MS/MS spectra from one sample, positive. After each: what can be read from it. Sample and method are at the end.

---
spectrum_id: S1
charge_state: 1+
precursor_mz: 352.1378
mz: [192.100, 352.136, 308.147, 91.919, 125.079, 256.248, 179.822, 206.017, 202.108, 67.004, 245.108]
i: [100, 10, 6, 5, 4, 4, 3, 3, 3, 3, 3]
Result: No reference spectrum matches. Tentative formulas, best first: C17H22NO7+ 0.72. Assuming C17H22NO7+: assigned ions: 308.147 C16H22NO5+, 192.100 C11H14NO2+. Eluted at 2.3 min.

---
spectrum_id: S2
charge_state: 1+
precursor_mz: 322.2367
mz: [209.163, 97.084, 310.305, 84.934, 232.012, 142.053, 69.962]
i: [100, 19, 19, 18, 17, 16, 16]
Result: Ion formula probably C19H32NO3+. Eluted at 2.9 min.

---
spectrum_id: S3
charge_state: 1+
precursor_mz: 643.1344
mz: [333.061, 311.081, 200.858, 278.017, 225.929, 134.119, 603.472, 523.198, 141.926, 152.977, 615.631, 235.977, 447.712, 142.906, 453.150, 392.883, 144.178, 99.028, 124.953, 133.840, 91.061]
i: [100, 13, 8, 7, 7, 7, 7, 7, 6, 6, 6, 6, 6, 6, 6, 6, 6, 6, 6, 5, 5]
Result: Likely Sulfadimethoxine, COc1cc(NS(=O)(=O)c2ccc(N)cc2)nc(OC)n1 (C12H14N4O4S, [2M+Na]+). Likely class: Benzene and substituted derivatives. This ion alone may not settle the call. Confidence 0.74. Eluted at 5.3 min.
Peak assignments: 124.953 CHO5S+; 523.198 C22H28N8NaO6+

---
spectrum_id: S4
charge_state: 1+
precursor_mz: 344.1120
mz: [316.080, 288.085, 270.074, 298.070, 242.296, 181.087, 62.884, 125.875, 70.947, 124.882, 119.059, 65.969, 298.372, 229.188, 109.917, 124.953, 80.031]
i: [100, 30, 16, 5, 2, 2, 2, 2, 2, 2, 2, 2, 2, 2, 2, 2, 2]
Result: Ion formula probably C18H18NO6+. Confidence 0.74. Eluted at 5.7 min.
Peak assignments: 270.074 C15H12NO4+ (loss of C3H6O2); 288.085 C15H14NO5+ (loss of C3H4O); 316.080 C16H14NO6+ (loss of C2H4)

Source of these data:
MS platform: LTQ Orbitrap Elite
Run type: pooled QC
Dataset: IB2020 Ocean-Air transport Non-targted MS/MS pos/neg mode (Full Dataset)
